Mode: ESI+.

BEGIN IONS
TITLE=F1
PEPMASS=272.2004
90.9775 1
116.0625 1
120.0443 3 C7H6NO+
130.0658 6 C9H8N+
131.0761 1
140.0496 1 C10H6N+
145.0505 1
153.0234 1
158.0596 6 C10H8NO+ (*Cc1cc(=O)c2ccccc2[nH]1)
159.0685 23 C10H9NO+•
160.0724 4
167.0603 3
168.0622 1
172.0762 17 C11H10NO+ (*CCc1cc(=O)c2ccccc2[nH]1)
173.0786 2
184.0696 1
185.0797 3
186.0931 2
230.1358 1
237.1806 1
266.9742 1
272.2008 100 C18H26NO+ precursor
END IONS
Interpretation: Likely 2-Nonylquinolin-4(1h)-One, CCCCCCCCCc1cc(=O)c2ccccc2[nH]1 (C18H25NO, [M+H]+). Retention 911 s.
Structure candidates for C18H25NO [M+H]+, most likely first: 2-Nonylquinolin-4(1h)-One, CCCCCCCCCc1cc(=O)c2ccccc2[nH]1, p=72%; something else, p=28%

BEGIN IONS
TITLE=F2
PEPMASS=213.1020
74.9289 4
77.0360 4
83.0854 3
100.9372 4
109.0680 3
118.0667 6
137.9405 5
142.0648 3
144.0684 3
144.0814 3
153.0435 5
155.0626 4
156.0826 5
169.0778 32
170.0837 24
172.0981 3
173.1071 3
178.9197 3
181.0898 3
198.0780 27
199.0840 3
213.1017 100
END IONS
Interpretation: Ion formula C13H13N2O+; adduct and structure open. A better scan would help confirm this. Retention 911 s.

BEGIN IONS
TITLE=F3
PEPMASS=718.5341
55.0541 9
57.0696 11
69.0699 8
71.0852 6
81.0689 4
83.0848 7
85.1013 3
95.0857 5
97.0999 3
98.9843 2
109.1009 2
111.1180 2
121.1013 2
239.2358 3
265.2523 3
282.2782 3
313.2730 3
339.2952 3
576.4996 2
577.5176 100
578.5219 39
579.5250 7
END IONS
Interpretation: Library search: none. No confident formula. Small ions: 95.0857 C7H11+, 71.0852 C5H11+, 69.0699 C5H9+, 57.0696 C4H9+, 55.0541 C4H7+. Retention 912 s.

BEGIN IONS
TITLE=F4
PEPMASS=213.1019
56.9629 5
93.0716 8
99.0618 7
128.0510 5
141.0367 7
144.0814 9 C10H10N+
145.0858 5
153.0563 9 C11H7N+•
167.0578 8
168.0688 12 C11H8N2+•
169.0755 42 C11H9N2+
170.0803 39
195.0554 3
198.0780 38 C12H10N2O+•
199.0815 11
213.1023 100 C13H13N2O+ precursor
END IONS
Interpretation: Tentatively Harmine, COc1ccc2c(c1)[nH]c1c(C)nccc12 or a related isomer (C13H12N2O, [M+H]+). A better scan would help confirm this. Retention 913 s.
Structure candidates for C13H12N2O [M+H]+, most likely first: Harmine, COc1ccc2c(c1)[nH]c1c(C)nccc12, p=35%; 6-Methoxyharman, COc1ccc2[nH]c3c(C)nccc3c2c1, p=18%; 7-methoxy-1-methyl-2H-pyrido[3,4-b]indole, COc1ccc2c3cc[nH]c(C)c-3nc2c1, p=4%; 7-methoxy-1-methyl-5H-pyrido[4,3-b]indole, COc1ccc2c(c1)[nH]c1ccnc(C)c12, p=3%; something else, p=40%

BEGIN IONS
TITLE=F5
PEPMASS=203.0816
77.0368 7
77.0450 4
84.0783 6
89.0384 8 C7H5+
106.0661 5 C7H8N+
117.0577 7
118.0513 7
128.0508 4
129.0421 6
130.0287 9
130.0390 8
130.0656 14 C9H8N+
140.0491 5 C10H6N+
155.0472 6
158.0583 7
183.0546 8
184.0608 4
185.0471 11 C11H7NO2+•
185.0710 100 C11H9N2O+
186.0766 13
203.0808 35 C11H11N2O2+ precursor
END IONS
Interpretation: [M+H]+ of C11H10N2O2; best candidate, uncertain: Vasicinone, O=c1c2ccccc2nc2n1CCC2O. Retention 915 s.
Structure candidates for C11H10N2O2 [M+H]+, most likely first: Vasicinone, O=c1c2ccccc2nc2n1CCC2O, p=60%; something else, p=40%

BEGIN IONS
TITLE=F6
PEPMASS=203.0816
76.0266 8
77.0398 6
82.0284 14 C4H4NO+
83.0300 8
91.0204 5
95.0488 5 C6H7O+
102.0313 5
102.0477 7
104.9478 7
116.0521 6
119.0391 6
128.0506 6
130.0284 5
130.0396 5
144.9182 5
155.0587 8
157.0772 10
167.0633 7
184.0595 10
185.0712 100 C11H9N2O+
186.0731 17
203.0821 61 C11H11N2O2+ precursor
END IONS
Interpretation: Likely Vasicinone, O=c1c2ccccc2nc2n1CCC2O (C11H10N2O2, [M+H]+). Likely class: Diazanaphthalenes. A better scan would help confirm this. Retention 916 s.
Structure candidates for C11H10N2O2 [M+H]+, most likely first: Vasicinone, O=c1c2ccccc2nc2n1CCC2O, p=83%; something else, p=17%

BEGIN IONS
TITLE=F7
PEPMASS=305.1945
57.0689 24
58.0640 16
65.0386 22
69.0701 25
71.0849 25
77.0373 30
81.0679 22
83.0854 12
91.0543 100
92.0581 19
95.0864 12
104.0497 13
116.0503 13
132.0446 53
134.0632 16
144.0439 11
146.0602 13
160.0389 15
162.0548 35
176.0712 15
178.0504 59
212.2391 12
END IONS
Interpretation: Ion formula probably C18H26NO3+. The selected precursor is its M+1 isotope peak. Retention 917 s.

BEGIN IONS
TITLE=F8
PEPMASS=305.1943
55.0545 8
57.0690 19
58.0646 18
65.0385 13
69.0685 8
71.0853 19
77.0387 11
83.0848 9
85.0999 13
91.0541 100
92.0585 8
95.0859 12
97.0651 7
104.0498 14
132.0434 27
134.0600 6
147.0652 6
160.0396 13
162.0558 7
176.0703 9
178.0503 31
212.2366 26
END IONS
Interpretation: Ion formula probably C18H26NO3+. The selected precursor is its M+1 isotope peak. Retention 918 s.

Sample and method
Source: Pseudomonas aeruginosa
Acquired on: timsTOF Pro
Preparation in this study: Cell pellets extracted in methanol with internal standards, dried, resuspended in 50% acetonitrile with 0.1% formic acid; reversed-phase C18 UHPLC on a Bruker timsTOF Pro, ESI positive.
Study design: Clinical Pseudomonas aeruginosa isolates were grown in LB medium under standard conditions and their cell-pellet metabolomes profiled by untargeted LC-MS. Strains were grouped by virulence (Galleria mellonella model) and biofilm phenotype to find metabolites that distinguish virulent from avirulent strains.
Sample metadata: material: bacterial cell pellet; medium: LB medium; method: reversed-phase C18 LC-MS, ESI positive, timsTOF Pro; time: grown to OD600 about 2; extract: methanol; strain: isolate ESP083
Title: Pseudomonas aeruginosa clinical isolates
Keywords: Pseudomonas aeruginosa
